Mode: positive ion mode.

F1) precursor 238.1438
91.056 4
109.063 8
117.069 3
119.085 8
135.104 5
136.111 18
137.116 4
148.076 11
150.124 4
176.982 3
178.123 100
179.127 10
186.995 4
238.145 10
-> Ion C13H20NO3+, likely [M+H]+ of C13H19NO3; structure open. (p = 0.85). Elutes at 5.5 min.
Annotated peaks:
- 238.145: precursor
- 178.123: C11H16NO+
- 148.076: C9H10NO+
- 136.111: C9H14N+
- 119.085: C9H11+

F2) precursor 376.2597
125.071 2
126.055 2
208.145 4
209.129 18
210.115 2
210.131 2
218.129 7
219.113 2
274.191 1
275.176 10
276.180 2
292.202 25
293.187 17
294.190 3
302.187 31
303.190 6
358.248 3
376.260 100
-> Likely CC(C)(C)C(=O)Nc1cc(NC(=O)C(C)(C)C)cc(NC(=O)C(C)(C)C)c1 (C21H33N3O3, [M+H]+). (p = 0.71). Elutes at 6.1 min.
Chance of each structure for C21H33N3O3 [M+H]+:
- CC(C)(C)C(=O)Nc1cc(NC(=O)C(C)(C)C)cc(NC(=O)C(C)(C)C)c1 71%
- none of these 29%
Annotated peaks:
- 376.260: precursor
- 358.248: C21H32N3O2+
- 302.187: C17H24N3O2+
- 293.187: C16H25N2O3+
- 292.202: C16H26N3O2+ (*Nc1cc(NC(=O)C(C)(C)C)cc(NC(=O)C(C)(C)C)c1)
- 275.176: C16H23N2O2+ (*c1cc(NC(=O)C(C)(C)C)cc(NC(=O)C(C)(C)C)c1)
- 274.191: C16H24N3O+
- 219.113: C12H15N2O2+
- 218.129: C12H16N3O+
- 209.129: C11H17N2O2+
- 208.145: C11H18N3O+
- 126.055: C6H8NO2+
- 125.071: C6H9N2O+

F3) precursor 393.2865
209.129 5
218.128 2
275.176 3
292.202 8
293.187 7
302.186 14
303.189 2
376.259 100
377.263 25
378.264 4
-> [M+NH4]+ of C21H33N3O3; best candidate, uncertain: CC(C)(C)C(=O)Nc1cc(NC(=O)C(C)(C)C)cc(NC(=O)C(C)(C)C)c1. (p = 0.67). Elutes at 6.1 min.
Chance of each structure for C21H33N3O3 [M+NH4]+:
- CC(C)(C)C(=O)Nc1cc(NC(=O)C(C)(C)C)cc(NC(=O)C(C)(C)C)c1 67%
- N-[3,5-bis(2-methylbutanoylamino)phenyl]-2-methylbutanamide, CCC(C)C(=O)Nc1cc(NC(=O)C(C)CC)cc(NC(=O)C(C)CC)c1 5%
- none of these 28%
Annotated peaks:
- 376.259: C21H34N3O3+
- 302.186: C19H26O3+•
- 293.187: C16H25N2O3+
- 292.202: C16H26N3O2+
- 209.129: C11H17N2O2+

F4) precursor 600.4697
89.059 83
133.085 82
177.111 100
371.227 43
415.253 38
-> Polidocanol, CCCCCCCCCCCCOCCOCCOCCOCCOCCOCCOCCOCCOCCO or a close isomer (C30H62O10, [M+NH4]+). (p = 0.93). Elutes at 7.7 min.
Chance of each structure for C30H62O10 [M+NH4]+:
- Polidocanol, CCCCCCCCCCCCOCCOCCOCCOCCOCCOCCOCCOCCOCCO 93%
- none of these 7%
Annotated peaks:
- 415.253: C18H39O10+
- 371.227: C16H35O9+
- 133.085: C6H13O3+
- 89.059: C4H9O2+

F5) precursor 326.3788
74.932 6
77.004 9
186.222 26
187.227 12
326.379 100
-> Tentatively Didecyl-dimethylammonium, CCCCCCCCCC[N+](C)(C)CCCCCCCCCC or a related isomer (C22H48N, [M]+). Elutes at 7.9 min.

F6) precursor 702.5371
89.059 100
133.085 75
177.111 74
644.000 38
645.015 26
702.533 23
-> Tentative composition C35H76NO12+. Elutes at 8.0 min.

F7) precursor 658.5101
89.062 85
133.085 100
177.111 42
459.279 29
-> Ion C33H72NO11+, likely [M+NH4]+ of C33H68O11; structure open. This scan alone may not settle the call. (p = 0.85). Elutes at 8.1 min.
Chance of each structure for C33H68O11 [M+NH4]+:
- CCCCCCCCCCCC(C)OCCOCCOCCOCCOCCOCCOCCOCCOCCOCCO 11%
- C13-Alcohol-10-ethoxylate, CCCCCCCCCCCCCOCCOCCOCCOCCOCCOCCOCCOCCOCCOCCO 9%
- none of these 80%
Annotated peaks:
- 459.279: C20H43O11+
- 177.111: C8H17O4+
- 133.085: C6H13O3+

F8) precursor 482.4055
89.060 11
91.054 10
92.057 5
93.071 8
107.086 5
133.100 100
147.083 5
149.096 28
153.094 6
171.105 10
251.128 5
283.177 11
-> Tentative composition C25H56NO7+. (p = 0.65). Elutes at 8.1 min.
Chance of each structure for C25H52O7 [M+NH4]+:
- CCCCCCCCCCCCCOCCOCCOCCOCCOCCOCCO 25%
- CCCCCCCCCCCC(C)OCCOCCOCCOCCOCCOCCO (in silico) 5%
- none of these 70%
Annotated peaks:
- 149.096: C10H13O+
- 133.100: C10H13+
- 107.086: C8H11+
- 91.054: C7H7+

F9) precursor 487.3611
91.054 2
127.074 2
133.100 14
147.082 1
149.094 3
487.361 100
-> The ion is C25H52NaO7+. Another ion of the same compound would help confirm this. Elutes at 8.2 min.

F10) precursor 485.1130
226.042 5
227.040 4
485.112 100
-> Tentative composition C23H21F3N2NaO3S+. Another ion of the same compound would help confirm this. (p = 0.90). Elutes at 8.3 min.

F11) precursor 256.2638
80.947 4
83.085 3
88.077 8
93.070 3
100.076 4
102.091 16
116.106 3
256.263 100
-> Likely Palmitamide, CCCCCCCCCCCCCCCC(N)=O or a close isomer (C16H33NO, [M+H]+). (p = 0.75). Elutes at 8.3 min.
Chance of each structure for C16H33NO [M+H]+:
- Palmitamide, CCCCCCCCCCCCCCCC(N)=O 75%
- none of these 25%
Annotated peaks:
- 256.263: precursor
- 102.091: C5H12NO+
- 100.076: C5H10NO+
- 93.070: C7H9+
- 83.085: C6H11+

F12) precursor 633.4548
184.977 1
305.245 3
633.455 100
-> Tentative composition C32H66NaO10+. Another ion of the same compound would help confirm this. (p = 0.79). Elutes at 8.4 min.

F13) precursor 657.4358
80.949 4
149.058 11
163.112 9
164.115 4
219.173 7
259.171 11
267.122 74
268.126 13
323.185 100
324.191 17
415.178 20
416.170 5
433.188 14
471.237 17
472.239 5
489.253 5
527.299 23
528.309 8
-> [M+H]+ of C39H60O8; best candidate, uncertain: CC(C)(C)c1cc(CCC(=O)OCC(CO)(CO)COC(=O)CCc2cc(C(C)(C)C)c(O)c(C(C)(C)C)c2)cc(C(C)(C)C)c1O. (p = 0.64). Elutes at 8.6 min.
Chance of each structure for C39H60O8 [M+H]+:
- CC(C)(C)c1cc(CCC(=O)OCC(CO)(CO)COC(=O)CCc2cc(C(C)(C)C)c(O)c(C(C)(C)C)c2)cc(C(C)(C)C)c1O 64%
- CC(C)(C)c1cc(CCC(=O)OCC(C)(COC(=O)CCc2cc(C(C)(C)C)c(O)c(C(C)(C)C)c2)C(O)O)cc(C(C)(C)C)c1O 7%
- none of these 29%
Annotated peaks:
- 527.299: C31H43O7+
- 471.237: C27H35O7+
- 433.188: C23H29O8+
- 415.178: C23H27O7+
- 323.185: C18H27O5+
- 267.122: C14H19O5+
- 163.112: C11H15O+

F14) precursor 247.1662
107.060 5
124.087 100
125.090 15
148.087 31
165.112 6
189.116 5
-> Tentative composition C12H19N6+. (p = 0.74). Elutes at 8.9 min.
Annotated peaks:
- 165.112: C8H13N4+
- 148.087: C8H10N3+
- 124.087: C6H10N3+
- 107.060: C6H7N2+

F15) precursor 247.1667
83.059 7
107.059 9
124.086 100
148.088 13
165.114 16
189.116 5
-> Tentative composition C12H19N6+. (p = 0.74). Elutes at 9.4 min.
Annotated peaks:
- 165.114: C8H13N4+
- 148.088: C8H10N3+
- 124.086: C6H10N3+

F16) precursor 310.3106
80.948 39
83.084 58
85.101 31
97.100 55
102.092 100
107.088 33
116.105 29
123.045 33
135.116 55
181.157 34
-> Tentative composition C20H40NO+. (p = 0.85). Elutes at 9.8 min.
Annotated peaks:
- 135.116: C10H15+
- 102.092: C5H12NO+
- 97.100: C7H13+
- 85.101: C6H13+

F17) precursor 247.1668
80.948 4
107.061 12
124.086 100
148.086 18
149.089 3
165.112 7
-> Tentative composition C12H19N6+. (p = 0.74). Elutes at 9.9 min.
Annotated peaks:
- 148.086: C8H10N3+
- 124.086: C6H10N3+
- 107.061: C6H7N2+

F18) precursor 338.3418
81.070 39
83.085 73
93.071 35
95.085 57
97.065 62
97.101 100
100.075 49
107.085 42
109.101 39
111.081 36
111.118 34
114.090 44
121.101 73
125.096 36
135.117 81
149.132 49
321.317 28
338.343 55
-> Ion C22H44NO+, likely [M+H]+ of C22H43NO; structure open. (p = 0.96). Elutes at 10.2 min.
Annotated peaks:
- 338.343: precursor
- 321.317: C22H41O+
- 149.132: C11H17+
- 135.117: C10H15+
- 125.096: C8H13O+
- 121.101: C9H13+
- 111.118: C8H15+
- 111.081: C7H11O+
- 109.101: C8H13+
- 107.085: C8H11+
- 100.075: C5H10NO+
- 97.101: C7H13+
- 97.065: C6H9O+
- 95.085: C7H11+
- 83.085: C6H11+
- 81.070: C6H9+

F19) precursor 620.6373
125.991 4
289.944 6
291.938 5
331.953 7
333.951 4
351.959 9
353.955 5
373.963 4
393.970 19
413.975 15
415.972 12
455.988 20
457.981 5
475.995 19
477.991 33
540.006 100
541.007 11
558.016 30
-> Reads as inorganic or metal-containing ion. (p = 0.80). Elutes at 10.4 min.

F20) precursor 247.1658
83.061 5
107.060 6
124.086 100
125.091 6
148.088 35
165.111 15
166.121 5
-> Tentative composition C12H19N6+. This scan alone may not settle the call. Elutes at 10.4 min.

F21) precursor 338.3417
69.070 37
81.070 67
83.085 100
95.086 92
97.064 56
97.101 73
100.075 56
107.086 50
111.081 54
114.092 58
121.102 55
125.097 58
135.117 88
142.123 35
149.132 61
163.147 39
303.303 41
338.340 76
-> Ion C22H44NO+, likely [M+H]+ of C22H43NO; structure open. Likely class: Fatty Acyls. (p = 0.96). Elutes at 10.7 min.
Annotated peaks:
- 338.340: precursor
- 303.303: C22H39+
- 149.132: C11H17+
- 142.123: C8H16NO+
- 135.117: C10H15+
- 125.097: C8H13O+
- 121.102: C9H13+
- 114.092: C6H12NO+
- 111.081: C7H11O+
- 107.086: C8H11+
- 100.075: C5H10NO+
- 97.101: C7H13+
- 97.064: C6H9O+
- 95.086: C7H11+
- 83.085: C6H11+
- 81.070: C6H9+
- 69.070: C5H9+

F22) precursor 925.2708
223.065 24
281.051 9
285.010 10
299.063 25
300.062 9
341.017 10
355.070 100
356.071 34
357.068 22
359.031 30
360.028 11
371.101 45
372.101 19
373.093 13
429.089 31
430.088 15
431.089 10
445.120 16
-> Reads as siloxane background ion. (p = 0.95). Elutes at 11.3 min.

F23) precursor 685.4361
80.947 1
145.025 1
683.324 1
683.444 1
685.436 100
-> The ion is C42H63NaO4P+. Another ion of the same compound would help confirm this. Elutes at 11.6 min.

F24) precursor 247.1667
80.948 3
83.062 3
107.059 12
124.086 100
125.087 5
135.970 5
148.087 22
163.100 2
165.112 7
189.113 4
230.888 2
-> Tentative composition C12H19N6+. This spectrum alone may not be enough to confirm it. (p = 0.80). Elutes at 11.8 min.
Annotated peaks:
- 189.113: C10H13N4+
- 148.087: C8H10N3+
- 124.086: C6H10N3+

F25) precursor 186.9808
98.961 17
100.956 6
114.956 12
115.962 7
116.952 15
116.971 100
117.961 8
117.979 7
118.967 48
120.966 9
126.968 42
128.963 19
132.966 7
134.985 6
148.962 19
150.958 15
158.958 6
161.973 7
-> Reads as inorganic or metal-containing ion. (p = 0.80). Elutes at 11.9 min.

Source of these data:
Instrument: maXis
Study design: Plasma from people with and without HIV, with and without major depressive disorder (MDD), was analysed to test a low-biomass protocol. Groups cross HIV status, AIDS status and MDD history, with extraction blanks run on two plates.
Sample: run type: blank
Title: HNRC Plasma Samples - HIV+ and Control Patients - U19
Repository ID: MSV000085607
